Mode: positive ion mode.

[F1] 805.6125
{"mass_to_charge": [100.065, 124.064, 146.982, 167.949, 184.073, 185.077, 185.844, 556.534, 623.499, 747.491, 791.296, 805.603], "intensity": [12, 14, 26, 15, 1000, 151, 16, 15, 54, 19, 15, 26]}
Tentatively the lipid PC O-36:2;O2 (C44H86NO9P, [M+H]+). What was isolated is the M+1 isotope of that ion. Confidence 0.64.

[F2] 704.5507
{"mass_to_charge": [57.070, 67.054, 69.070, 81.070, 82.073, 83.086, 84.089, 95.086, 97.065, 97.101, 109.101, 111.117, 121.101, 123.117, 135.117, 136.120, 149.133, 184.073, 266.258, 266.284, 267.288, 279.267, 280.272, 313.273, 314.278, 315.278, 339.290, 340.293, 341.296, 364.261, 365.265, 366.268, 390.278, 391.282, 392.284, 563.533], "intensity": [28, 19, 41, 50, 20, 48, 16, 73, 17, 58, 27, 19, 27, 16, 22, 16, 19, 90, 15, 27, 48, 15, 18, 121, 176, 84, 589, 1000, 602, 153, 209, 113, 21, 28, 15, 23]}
Tentative composition C39H77NO7P+. Class: Glycerophospholipids. What was isolated is the M+2 isotope of that ion. Confidence 0.86.

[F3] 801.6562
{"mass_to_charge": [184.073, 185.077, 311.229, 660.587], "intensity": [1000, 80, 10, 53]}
Probably PC O-38:2, C46H90NO7P, as [M+H]+. What was isolated is the M+1 isotope of that ion. Confidence 0.80.

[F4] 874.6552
{"mass_to_charge": [100.829, 104.457, 107.870, 111.340, 121.881, 250.513, 270.511, 689.643], "intensity": [34, 35, 31, 34, 35, 34, 33, 1000], "ion": ["", "", "", "", "", "", "", "C45H85O4+"]}
Tentative composition C48H93NO10P+. Class: Glycerophospholipids. Confidence 0.81.

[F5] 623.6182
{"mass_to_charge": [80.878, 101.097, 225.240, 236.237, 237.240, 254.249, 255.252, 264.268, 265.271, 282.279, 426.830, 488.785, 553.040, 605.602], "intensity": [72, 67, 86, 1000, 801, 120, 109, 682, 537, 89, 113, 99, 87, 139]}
The ion is C40H80NO3+. What was isolated is the M+1 isotope of that ion.

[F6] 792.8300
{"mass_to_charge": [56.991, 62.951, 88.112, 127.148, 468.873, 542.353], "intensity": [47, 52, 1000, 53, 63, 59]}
Small ions: 127.148 C9H19+, 88.112 C5H14N+.

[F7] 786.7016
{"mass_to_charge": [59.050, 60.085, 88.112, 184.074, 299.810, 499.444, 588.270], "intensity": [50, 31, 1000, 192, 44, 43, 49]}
Small ions: 88.112 C5H14N+, 59.050 C3H7O+.

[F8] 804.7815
{"mass_to_charge": [59.049, 69.098, 77.016, 266.281, 284.296, 431.118, 444.153, 504.189, 522.524, 523.516, 540.534, 786.773, 788.458], "intensity": [91, 64, 65, 82, 106, 87, 99, 82, 1000, 87, 401, 135, 85], "ion": ["C3H7O+", "", "", "", "", "", "", "", "C34H68NO2+", "", "C34H70NO3+", "C52H100NO3+ loss of H2O", ""]}
Tentative composition C52H102NO4+. Confidence 0.73.

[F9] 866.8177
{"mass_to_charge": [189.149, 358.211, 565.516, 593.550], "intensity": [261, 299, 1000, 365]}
The ion is C54H108NO6+.

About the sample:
Sample origin: Homo sapiens
Instrument: Thermo Q Exactive Orbitrap
Extract: butanol-methanol (1:1)
Strain: LNCaP AI
Material: LNCaP AI cells
Method: positive polarity, reversed-phase C18
Sample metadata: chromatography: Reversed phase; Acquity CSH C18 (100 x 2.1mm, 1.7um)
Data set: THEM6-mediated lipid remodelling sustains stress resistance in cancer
